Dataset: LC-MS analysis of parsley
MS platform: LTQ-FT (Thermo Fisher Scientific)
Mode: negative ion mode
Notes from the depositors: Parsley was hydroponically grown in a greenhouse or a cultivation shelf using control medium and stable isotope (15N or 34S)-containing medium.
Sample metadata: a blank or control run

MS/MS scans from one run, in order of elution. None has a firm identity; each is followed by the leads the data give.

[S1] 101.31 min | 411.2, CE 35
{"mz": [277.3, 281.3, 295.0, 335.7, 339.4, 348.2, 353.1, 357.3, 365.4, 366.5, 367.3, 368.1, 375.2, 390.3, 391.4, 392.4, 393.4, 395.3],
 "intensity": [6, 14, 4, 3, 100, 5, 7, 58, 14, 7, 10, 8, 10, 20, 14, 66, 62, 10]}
Best ion formula, uncertain: C20H34F3O5-. Another ion of the same compound would help confirm this.

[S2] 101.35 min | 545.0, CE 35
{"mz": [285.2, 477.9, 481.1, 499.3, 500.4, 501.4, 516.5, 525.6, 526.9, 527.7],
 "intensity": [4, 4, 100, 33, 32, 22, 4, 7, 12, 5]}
Reads as inorganic or metal-containing ion. This scan alone may not settle the call. Estimated probability 0.78.

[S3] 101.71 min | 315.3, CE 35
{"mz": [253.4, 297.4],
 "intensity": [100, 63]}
Composition C18H35O4-; not identified further. This scan alone may not settle the call.

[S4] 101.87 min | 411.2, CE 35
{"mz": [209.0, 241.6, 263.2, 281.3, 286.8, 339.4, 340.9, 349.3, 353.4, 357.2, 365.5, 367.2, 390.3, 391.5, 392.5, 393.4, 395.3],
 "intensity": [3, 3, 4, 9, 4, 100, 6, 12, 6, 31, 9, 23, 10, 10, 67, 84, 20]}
Best ion formula, uncertain: C20H34F3O5-. Another ion of the same compound would help confirm this.

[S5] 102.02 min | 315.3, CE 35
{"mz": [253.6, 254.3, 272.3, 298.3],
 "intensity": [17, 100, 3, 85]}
Best ion formula, uncertain: C18H35O4-. This scan alone may not settle the call.

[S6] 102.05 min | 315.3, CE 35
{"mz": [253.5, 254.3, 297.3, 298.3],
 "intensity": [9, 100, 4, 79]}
Best ion formula, uncertain: C18H35O4-. This scan alone may not settle the call.

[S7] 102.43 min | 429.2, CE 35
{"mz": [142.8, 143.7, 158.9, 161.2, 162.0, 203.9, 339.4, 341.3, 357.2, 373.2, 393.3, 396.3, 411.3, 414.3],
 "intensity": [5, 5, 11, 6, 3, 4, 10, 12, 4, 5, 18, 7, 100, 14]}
Best ion formula, uncertain: C20H36F3O6-. Another ion of the same compound would help confirm this.

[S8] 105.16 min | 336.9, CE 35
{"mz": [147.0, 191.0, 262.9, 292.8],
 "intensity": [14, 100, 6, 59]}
Reads as inorganic or metal-containing ion. This scan alone may not settle the call. Estimated probability 0.78.

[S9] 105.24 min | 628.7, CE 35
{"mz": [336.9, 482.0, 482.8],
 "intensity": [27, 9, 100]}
Reads as inorganic or metal-containing ion. This scan alone may not settle the call. Estimated probability 0.78.

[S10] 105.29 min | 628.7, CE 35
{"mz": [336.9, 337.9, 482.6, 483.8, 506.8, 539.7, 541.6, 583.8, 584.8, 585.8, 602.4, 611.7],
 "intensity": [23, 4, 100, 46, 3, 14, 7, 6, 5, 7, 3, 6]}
Reads as inorganic or metal-containing ion. This scan alone may not settle the call. Estimated probability 0.78.

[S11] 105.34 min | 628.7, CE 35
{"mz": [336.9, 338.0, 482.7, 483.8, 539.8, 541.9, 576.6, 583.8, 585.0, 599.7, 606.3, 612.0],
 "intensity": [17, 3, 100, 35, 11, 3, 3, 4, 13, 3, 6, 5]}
Reads as inorganic or metal-containing ion. This scan alone may not settle the call. Estimated probability 0.78.

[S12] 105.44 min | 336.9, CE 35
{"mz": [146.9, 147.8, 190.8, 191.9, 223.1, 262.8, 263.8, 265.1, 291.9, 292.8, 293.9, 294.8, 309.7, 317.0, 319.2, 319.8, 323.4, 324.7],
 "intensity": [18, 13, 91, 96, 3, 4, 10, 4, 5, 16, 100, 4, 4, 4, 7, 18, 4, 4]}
Reads as inorganic or metal-containing ion. This scan alone may not settle the call. Estimated probability 0.78.

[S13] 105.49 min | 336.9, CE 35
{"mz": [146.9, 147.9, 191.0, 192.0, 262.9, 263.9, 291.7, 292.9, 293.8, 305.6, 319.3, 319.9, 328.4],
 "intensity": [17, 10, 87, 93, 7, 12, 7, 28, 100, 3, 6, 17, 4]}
Reads as inorganic or metal-containing ion. This scan alone may not settle the call. Estimated probability 0.78.

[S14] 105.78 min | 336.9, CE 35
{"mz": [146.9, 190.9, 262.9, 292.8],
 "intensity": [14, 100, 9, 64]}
Reads as inorganic or metal-containing ion. This scan alone may not settle the call. Estimated probability 0.78.

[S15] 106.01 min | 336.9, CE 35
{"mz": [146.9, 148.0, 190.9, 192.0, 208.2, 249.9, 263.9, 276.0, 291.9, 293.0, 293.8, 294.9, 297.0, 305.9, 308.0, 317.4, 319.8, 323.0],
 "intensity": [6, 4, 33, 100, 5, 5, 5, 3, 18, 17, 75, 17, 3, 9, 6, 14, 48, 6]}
Reads as inorganic or metal-containing ion. This scan alone may not settle the call. Estimated probability 0.78.

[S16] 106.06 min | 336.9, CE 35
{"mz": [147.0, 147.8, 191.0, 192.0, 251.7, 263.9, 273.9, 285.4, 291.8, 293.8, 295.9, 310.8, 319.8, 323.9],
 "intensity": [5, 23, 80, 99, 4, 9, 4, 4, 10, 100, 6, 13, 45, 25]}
Reads as inorganic or metal-containing ion. This scan alone may not settle the call. Estimated probability 0.78.

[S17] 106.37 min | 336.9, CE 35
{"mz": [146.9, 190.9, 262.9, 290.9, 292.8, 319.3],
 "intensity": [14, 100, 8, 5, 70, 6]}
Reads as inorganic or metal-containing ion. This scan alone may not settle the call. Estimated probability 0.78.
